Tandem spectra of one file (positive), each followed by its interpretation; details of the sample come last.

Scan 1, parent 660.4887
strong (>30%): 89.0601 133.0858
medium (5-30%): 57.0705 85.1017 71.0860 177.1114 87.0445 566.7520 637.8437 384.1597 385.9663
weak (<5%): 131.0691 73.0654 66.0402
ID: [M+NH4]+ of C32H66O12; a weak lead is CCCCCCCCCCOCCOCCOCCOCCOCCOCCOCCOCCOCCOCCOCCO or something close to it. Likely class: Organooxygen compounds. Retention 431 s.
Ranked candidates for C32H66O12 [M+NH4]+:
- CCCCCCCCCCOCCOCCOCCOCCOCCOCCOCCOCCOCCOCCOCCO: 60%
- not listed: 40%
Annotated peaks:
- 57.0705 C4H9+
- 71.0860 C5H11+
- 73.0654 C4H9O+
- 85.1017 C6H13+
- 87.0445 C4H7O2+
- 89.0601 C4H9O2+
- 131.0691 C6H11O3+
- 133.0858 C6H13O3+
- 177.1114 C8H17O4+

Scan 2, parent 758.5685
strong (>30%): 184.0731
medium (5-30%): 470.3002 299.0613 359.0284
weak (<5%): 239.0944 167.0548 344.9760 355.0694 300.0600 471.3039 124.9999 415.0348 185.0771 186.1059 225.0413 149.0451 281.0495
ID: Ion C42H81NO8P+, likely [M+H]+ of C42H80NO8P; structure open. Likely class: Glycerophospholipids. Retention 433 s.
Annotated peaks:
- 184.0731 C5H15NO4P+
- 470.3002 C25H45NO5P+

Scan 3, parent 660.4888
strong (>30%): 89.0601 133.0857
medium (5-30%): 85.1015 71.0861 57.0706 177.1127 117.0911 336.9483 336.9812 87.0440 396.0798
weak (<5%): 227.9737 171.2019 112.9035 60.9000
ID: [M+NH4]+ of C32H66O12; a weak lead is CCCCCCCCCCOCCOCCOCCOCCOCCOCCOCCOCCOCCOCCOCCO or something close to it. Likely class: Organooxygen compounds. Retention 429 s.
Ranked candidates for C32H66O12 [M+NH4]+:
- CCCCCCCCCCOCCOCCOCCOCCOCCOCCOCCOCCOCCOCCOCCO: 60%
- not listed: 40%
Annotated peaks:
- 57.0706 C4H9+
- 71.0861 C5H11+
- 85.1015 C6H13+
- 87.0440 C4H7O2+
- 89.0601 C4H9O2+
- 117.0911 C6H13O2+
- 133.0857 C6H13O3+
- 177.1127 C8H17O4+

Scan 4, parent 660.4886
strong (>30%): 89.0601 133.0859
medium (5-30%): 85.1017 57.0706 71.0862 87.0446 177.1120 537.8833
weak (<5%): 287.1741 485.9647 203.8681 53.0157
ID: [M+NH4]+ of C32H66O12; a weak lead is CCCCCCCCCCOCCOCCOCCOCCOCCOCCOCCOCCOCCOCCOCCO or something close to it. Likely class: Organooxygen compounds. Retention 430 s.
Ranked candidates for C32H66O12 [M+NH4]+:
- CCCCCCCCCCOCCOCCOCCOCCOCCOCCOCCOCCOCCOCCOCCO: 60%
- not listed: 40%
Annotated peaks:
- 57.0706 C4H9+
- 71.0862 C5H11+
- 85.1017 C6H13+
- 87.0446 C4H7O2+
- 89.0601 C4H9O2+
- 133.0859 C6H13O3+
- 177.1120 C8H17O4+

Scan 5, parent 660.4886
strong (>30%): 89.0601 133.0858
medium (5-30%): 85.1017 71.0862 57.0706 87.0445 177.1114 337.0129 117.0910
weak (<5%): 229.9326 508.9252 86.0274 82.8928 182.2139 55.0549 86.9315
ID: [M+NH4]+ of C32H66O12; a weak lead is CCCCCCCCCCOCCOCCOCCOCCOCCOCCOCCOCCOCCOCCOCCO or something close to it. Likely class: Organooxygen compounds. Retention 430 s.
Ranked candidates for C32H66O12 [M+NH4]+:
- CCCCCCCCCCOCCOCCOCCOCCOCCOCCOCCOCCOCCOCCOCCO: 60%
- not listed: 40%
Annotated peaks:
- 55.0549 C4H7+
- 57.0706 C4H9+
- 71.0862 C5H11+
- 85.1017 C6H13+
- 87.0445 C4H7O2+
- 89.0601 C4H9O2+
- 117.0910 C6H13O2+
- 133.0858 C6H13O3+
- 177.1114 C8H17O4+

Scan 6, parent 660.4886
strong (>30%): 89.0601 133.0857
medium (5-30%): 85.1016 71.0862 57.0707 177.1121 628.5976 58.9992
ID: [M+NH4]+ of C32H66O12; a weak lead is CCCCCCCCCCOCCOCCOCCOCCOCCOCCOCCOCCOCCOCCOCCO or something close to it. Likely class: Organooxygen compounds. Retention 433 s.
Ranked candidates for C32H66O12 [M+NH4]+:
- CCCCCCCCCCOCCOCCOCCOCCOCCOCCOCCOCCOCCOCCOCCO: 60%
- not listed: 40%
Annotated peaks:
- 57.0707 C4H9+
- 71.0862 C5H11+
- 85.1016 C6H13+
- 89.0601 C4H9O2+
- 133.0857 C6H13O3+
- 177.1121 C8H17O4+

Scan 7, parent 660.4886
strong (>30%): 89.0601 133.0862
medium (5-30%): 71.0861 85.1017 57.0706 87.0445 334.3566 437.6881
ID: [M+NH4]+ of C32H66O12; a weak lead is CCCCCCCCCCOCCOCCOCCOCCOCCOCCOCCOCCOCCOCCOCCO or something close to it. Likely class: Organooxygen compounds. Retention 433 s.
Ranked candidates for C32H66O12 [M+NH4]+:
- CCCCCCCCCCOCCOCCOCCOCCOCCOCCOCCOCCOCCOCCOCCO: 60%
- not listed: 40%
Annotated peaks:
- 57.0706 C4H9+
- 71.0861 C5H11+
- 85.1017 C6H13+
- 87.0445 C4H7O2+
- 89.0601 C4H9O2+
- 133.0862 C6H13O3+

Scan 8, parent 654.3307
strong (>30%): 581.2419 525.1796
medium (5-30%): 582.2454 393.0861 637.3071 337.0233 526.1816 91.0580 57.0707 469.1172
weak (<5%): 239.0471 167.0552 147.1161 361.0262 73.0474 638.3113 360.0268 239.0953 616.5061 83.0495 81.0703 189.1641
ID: Tentative composition C33H54NO8P2+. The call may need more than this one scan. Retention 452 s.
Ranked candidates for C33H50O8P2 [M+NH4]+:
- CC(C)(C)c1ccc(OP2(=O)OCC3(CO2)COP(=O)(Oc2ccc(C(C)(C)C)cc2C(C)(C)C)OC3)c(C(C)(C)C)c1: 25%
- not listed: 75%
Annotated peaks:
- 57.0707 C4H9+
- 393.0861 C15H23O8P2+
- 469.1172 C21H27O8P2+
- 525.1796 C25H35O8P2+
- 581.2419 C29H43O8P2+ (C4H11N lost)
- 637.3071 C33H51O8P2+ (NH3 lost)

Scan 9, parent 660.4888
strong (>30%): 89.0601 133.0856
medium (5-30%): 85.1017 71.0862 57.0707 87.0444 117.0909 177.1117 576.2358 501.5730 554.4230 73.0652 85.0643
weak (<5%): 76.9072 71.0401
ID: [M+NH4]+ of C32H66O12; a weak lead is CCCCCCCCCCOCCOCCOCCOCCOCCOCCOCCOCCOCCOCCOCCO or something close to it. Likely class: Organooxygen compounds. Retention 438 s.
Ranked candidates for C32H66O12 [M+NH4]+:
- CCCCCCCCCCOCCOCCOCCOCCOCCOCCOCCOCCOCCOCCOCCO: 60%
- not listed: 40%
Annotated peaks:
- 57.0707 C4H9+
- 71.0862 C5H11+
- 73.0652 C4H9O+
- 85.0643 C5H9O+
- 85.1017 C6H13+
- 87.0444 C4H7O2+
- 89.0601 C4H9O2+
- 117.0909 C6H13O2+
- 133.0856 C6H13O3+
- 177.1117 C8H17O4+
- 554.4230 C28H60NO9+

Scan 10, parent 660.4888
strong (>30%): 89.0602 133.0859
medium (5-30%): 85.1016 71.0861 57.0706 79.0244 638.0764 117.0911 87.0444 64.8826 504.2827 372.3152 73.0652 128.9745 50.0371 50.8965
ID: [M+NH4]+ of C32H66O12; a weak lead is CCCCCCCCCCOCCOCCOCCOCCOCCOCCOCCOCCOCCOCCOCCO or something close to it. Likely class: Organooxygen compounds. Retention 435 s.
Ranked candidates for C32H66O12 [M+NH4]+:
- CCCCCCCCCCOCCOCCOCCOCCOCCOCCOCCOCCOCCOCCOCCO: 58%
- not listed: 42%
Annotated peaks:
- 57.0706 C4H9+
- 71.0861 C5H11+
- 73.0652 C4H9O+
- 85.1016 C6H13+
- 87.0444 C4H7O2+
- 89.0602 C4H9O2+
- 117.0911 C6H13O2+
- 133.0859 C6H13O3+

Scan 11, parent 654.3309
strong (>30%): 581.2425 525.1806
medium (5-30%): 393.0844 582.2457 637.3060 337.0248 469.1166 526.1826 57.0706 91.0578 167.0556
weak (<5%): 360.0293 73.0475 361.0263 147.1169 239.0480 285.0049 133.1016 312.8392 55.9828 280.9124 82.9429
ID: Tentative composition C33H54NO8P2+. The call may need more than this one scan. Retention 450 s.
Ranked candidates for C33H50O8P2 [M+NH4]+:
- CC(C)(C)c1ccc(OP2(=O)OCC3(CO2)COP(=O)(Oc2ccc(C(C)(C)C)cc2C(C)(C)C)OC3)c(C(C)(C)C)c1: 30%
- not listed: 70%
Annotated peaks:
- 57.0706 C4H9+
- 393.0844 C15H23O8P2+
- 469.1166 C21H27O8P2+
- 525.1806 C25H35O8P2+
- 581.2425 C29H43O8P2+ (C4H11N lost)
- 637.3060 C33H51O8P2+ (NH3 lost)

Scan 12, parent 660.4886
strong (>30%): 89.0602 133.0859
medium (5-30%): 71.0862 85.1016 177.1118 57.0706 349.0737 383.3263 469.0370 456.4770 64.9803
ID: [M+NH4]+ of C32H66O12; a weak lead is CCCCCCCCCCOCCOCCOCCOCCOCCOCCOCCOCCOCCOCCOCCO or something close to it. Likely class: Organooxygen compounds. Retention 432 s.
Ranked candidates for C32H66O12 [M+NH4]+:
- CCCCCCCCCCOCCOCCOCCOCCOCCOCCOCCOCCOCCOCCOCCO: 59%
- not listed: 41%
Annotated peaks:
- 57.0706 C4H9+
- 71.0862 C5H11+
- 85.1016 C6H13+
- 89.0602 C4H9O2+
- 133.0859 C6H13O3+
- 177.1118 C8H17O4+
- 456.4770 C29H62NO2+

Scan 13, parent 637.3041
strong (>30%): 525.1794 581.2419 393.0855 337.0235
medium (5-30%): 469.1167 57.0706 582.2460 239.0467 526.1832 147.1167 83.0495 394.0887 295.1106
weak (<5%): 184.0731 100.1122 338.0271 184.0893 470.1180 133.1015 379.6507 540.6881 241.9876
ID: Tentative composition C33H51O8P2+. Retention 452 s.
Ranked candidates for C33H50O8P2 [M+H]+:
- CC(C)(C)c1ccc(OP2(=O)OCC3(CO2)COP(=O)(Oc2ccc(C(C)(C)C)cc2C(C)(C)C)OC3)c(C(C)(C)C)c1: 47%
- not listed: 53%
Annotated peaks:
- 57.0706 C4H9+
- 83.0495 C5H7O+
- 147.1167 C11H15+
- 393.0855 C15H23O8P2+
- 469.1167 C21H27O8P2+
- 525.1794 C25H35O8P2+
- 581.2419 C29H43O8P2+ (C4H8 lost)

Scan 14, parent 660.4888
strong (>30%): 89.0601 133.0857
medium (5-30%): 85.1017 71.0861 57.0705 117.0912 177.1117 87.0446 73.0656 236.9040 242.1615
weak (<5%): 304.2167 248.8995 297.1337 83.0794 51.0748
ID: [M+NH4]+ of C32H66O12; a weak lead is CCCCCCCCCCOCCOCCOCCOCCOCCOCCOCCOCCOCCOCCOCCO or something close to it. Likely class: Organooxygen compounds. Retention 439 s.
Ranked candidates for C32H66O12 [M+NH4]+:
- CCCCCCCCCCOCCOCCOCCOCCOCCOCCOCCOCCOCCOCCOCCO: 60%
- not listed: 40%
Annotated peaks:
- 57.0705 C4H9+
- 71.0861 C5H11+
- 73.0656 C4H9O+
- 85.1017 C6H13+
- 87.0446 C4H7O2+
- 89.0601 C4H9O2+
- 117.0912 C6H13O2+
- 133.0857 C6H13O3+
- 177.1117 C8H17O4+
- 297.1337 C15H21O6+

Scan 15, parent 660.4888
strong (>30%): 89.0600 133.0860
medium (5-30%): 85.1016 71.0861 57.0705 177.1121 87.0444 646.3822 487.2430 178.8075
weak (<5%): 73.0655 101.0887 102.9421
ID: [M+NH4]+ of C32H66O12; a weak lead is CCCCCCCCCCOCCOCCOCCOCCOCCOCCOCCOCCOCCOCCOCCO or something close to it. Likely class: Organooxygen compounds. Retention 431 s.
Ranked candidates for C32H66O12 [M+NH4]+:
- CCCCCCCCCCOCCOCCOCCOCCOCCOCCOCCOCCOCCOCCOCCO: 60%
- not listed: 40%
Annotated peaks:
- 57.0705 C4H9+
- 71.0861 C5H11+
- 73.0655 C4H9O+
- 85.1016 C6H13+
- 87.0444 C4H7O2+
- 89.0600 C4H9O2+
- 133.0860 C6H13O3+
- 177.1121 C8H17O4+

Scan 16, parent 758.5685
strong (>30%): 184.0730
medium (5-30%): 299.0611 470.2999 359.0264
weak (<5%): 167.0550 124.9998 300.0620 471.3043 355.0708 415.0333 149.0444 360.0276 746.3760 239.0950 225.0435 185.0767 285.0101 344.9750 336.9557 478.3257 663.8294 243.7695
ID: Ion C42H81NO8P+, likely [M+H]+ of C42H80NO8P; structure open. Likely class: Glycerophospholipids. Retention 432 s.
Annotated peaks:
- 184.0730 C5H15NO4P+
- 470.2999 C25H45NO5P+

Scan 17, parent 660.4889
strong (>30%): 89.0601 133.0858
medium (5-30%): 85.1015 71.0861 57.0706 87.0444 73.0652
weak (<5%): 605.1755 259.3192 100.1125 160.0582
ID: [M+NH4]+ of C32H66O12; a weak lead is CCCCCCCCCCOCCOCCOCCOCCOCCOCCOCCOCCOCCOCCOCCO or something close to it. Likely class: Organooxygen compounds. Retention 439 s.
Ranked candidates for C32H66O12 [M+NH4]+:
- CCCCCCCCCCOCCOCCOCCOCCOCCOCCOCCOCCOCCOCCOCCO: 60%
- not listed: 40%
Annotated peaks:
- 57.0706 C4H9+
- 71.0861 C5H11+
- 73.0652 C4H9O+
- 85.1015 C6H13+
- 87.0444 C4H7O2+
- 89.0601 C4H9O2+
- 133.0858 C6H13O3+

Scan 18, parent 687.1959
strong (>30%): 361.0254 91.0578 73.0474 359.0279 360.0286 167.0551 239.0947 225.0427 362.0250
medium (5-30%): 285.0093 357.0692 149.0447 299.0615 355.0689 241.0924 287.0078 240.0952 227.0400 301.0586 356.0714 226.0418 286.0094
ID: Reads as siloxane background ion. A better scan would help confirm this. Retention 450 s.

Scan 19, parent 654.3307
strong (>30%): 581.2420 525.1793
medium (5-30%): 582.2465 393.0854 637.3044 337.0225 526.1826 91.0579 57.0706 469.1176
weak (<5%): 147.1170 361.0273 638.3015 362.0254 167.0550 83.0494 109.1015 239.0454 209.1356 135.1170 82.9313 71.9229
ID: Tentative composition C33H54NO8P2+. The call may need more than this one scan. Retention 451 s.
Ranked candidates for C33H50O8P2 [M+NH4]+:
- CC(C)(C)c1ccc(OP2(=O)OCC3(CO2)COP(=O)(Oc2ccc(C(C)(C)C)cc2C(C)(C)C)OC3)c(C(C)(C)C)c1: 30%
- not listed: 70%
Annotated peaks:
- 57.0706 C4H9+
- 393.0854 C15H23O8P2+
- 469.1176 C21H27O8P2+
- 525.1793 C25H35O8P2+
- 581.2420 C29H43O8P2+ (C4H11N lost)
- 637.3044 C33H51O8P2+ (NH3 lost)

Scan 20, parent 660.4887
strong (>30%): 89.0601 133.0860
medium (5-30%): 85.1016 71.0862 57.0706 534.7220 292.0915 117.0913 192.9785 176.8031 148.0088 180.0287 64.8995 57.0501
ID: [M+NH4]+ of C32H66O12; a weak lead is CCCCCCCCCCOCCOCCOCCOCCOCCOCCOCCOCCOCCOCCOCCO or something close to it. Likely class: Organooxygen compounds. Retention 435 s.
Ranked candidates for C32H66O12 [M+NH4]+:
- CCCCCCCCCCOCCOCCOCCOCCOCCOCCOCCOCCOCCOCCOCCO: 58%
- not listed: 42%
Annotated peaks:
- 57.0706 C4H9+
- 71.0862 C5H11+
- 85.1016 C6H13+
- 89.0601 C4H9O2+
- 117.0913 C6H13O2+
- 133.0860 C6H13O3+
- 180.0287 C8H6NO4+

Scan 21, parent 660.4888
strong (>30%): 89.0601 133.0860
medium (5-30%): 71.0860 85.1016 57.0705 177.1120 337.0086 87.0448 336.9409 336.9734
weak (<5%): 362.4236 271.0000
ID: [M+NH4]+ of C32H66O12; a weak lead is CCCCCCCCCCOCCOCCOCCOCCOCCOCCOCCOCCOCCOCCOCCO or something close to it. Likely class: Organooxygen compounds. Retention 429 s.
Ranked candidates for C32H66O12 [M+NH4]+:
- CCCCCCCCCCOCCOCCOCCOCCOCCOCCOCCOCCOCCOCCOCCO: 60%
- not listed: 40%
Annotated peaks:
- 57.0705 C4H9+
- 71.0860 C5H11+
- 85.1016 C6H13+
- 87.0448 C4H7O2+
- 89.0601 C4H9O2+
- 133.0860 C6H13O3+
- 177.1120 C8H17O4+

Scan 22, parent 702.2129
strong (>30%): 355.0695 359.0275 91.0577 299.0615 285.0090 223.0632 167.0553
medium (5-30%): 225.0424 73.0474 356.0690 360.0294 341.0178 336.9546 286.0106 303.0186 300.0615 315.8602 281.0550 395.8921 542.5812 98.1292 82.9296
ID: Reads as siloxane background ion. Retention 436 s.

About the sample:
Organism: Microcystis aeruginosa
Mass spectrometer: Orbitrap Fusion
This injection: method: Orbitrap Fusion; strain: PCC9806
Data set: Microcystis cobalamin chemotyping
Tags: Microcystis, cobalamin
